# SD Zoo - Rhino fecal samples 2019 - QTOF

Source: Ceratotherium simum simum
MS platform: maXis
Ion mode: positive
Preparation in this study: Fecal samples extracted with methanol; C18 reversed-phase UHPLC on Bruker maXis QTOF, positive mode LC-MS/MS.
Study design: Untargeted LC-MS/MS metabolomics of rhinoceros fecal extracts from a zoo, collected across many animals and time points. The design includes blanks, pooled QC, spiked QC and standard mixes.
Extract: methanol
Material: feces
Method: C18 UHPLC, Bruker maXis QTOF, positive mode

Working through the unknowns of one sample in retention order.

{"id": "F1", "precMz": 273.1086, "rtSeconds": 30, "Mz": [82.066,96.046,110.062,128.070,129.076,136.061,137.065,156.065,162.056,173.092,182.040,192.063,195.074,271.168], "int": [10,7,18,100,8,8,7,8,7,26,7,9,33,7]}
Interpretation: Low-mass fragments fit 173.092 C7H13N2O3+. No confident formula. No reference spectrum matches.

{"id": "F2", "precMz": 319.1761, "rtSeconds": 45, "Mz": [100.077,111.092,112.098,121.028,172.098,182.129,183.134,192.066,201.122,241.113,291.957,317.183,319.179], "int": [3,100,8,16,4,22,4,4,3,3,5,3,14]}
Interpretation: Low-mass fragments fit 111.092 C6H11N2+. Candidate ion formulas, none certain: C16H23N4O3+, score 0.32. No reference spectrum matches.

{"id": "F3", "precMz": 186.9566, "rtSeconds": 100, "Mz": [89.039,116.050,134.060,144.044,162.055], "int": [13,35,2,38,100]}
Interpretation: No confident formula. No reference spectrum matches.

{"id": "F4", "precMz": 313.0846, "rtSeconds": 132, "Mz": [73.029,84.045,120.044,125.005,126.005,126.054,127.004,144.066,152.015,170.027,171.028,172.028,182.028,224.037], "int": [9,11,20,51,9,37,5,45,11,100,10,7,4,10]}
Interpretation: Best ion formula, uncertain: C13H17N2O5S+.

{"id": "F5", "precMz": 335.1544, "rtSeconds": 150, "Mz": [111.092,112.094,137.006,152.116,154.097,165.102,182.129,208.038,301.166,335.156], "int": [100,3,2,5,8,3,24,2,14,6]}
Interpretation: Losses from the precursor: H2S to 301.166. Low-mass fragments fit 154.097 C7H12N3O+, 111.092 C6H11N2+. No confident formula. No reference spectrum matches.

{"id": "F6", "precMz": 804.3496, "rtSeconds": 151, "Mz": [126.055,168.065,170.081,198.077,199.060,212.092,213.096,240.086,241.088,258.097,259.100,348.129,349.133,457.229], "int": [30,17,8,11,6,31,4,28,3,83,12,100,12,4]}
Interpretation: Low-mass fragments fit 170.081 C8H12NO3+, 126.055 C6H8NO2+. No confident formula. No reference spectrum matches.

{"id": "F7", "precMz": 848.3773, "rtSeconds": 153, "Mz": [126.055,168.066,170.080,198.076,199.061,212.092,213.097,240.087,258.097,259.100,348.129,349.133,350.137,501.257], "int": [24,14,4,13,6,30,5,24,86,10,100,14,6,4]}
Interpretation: Low-mass fragments fit 168.066 C8H10NO3+, 126.055 C6H8NO2+. No confident formula. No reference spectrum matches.

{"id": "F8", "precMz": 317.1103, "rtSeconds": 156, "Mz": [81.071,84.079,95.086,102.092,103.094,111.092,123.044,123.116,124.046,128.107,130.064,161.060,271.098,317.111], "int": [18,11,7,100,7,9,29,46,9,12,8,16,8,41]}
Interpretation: Low-mass fragments fit 128.107 C7H14NO+, 111.092 C6H11N2+, 102.092 C5H12NO+. No confident formula. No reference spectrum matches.
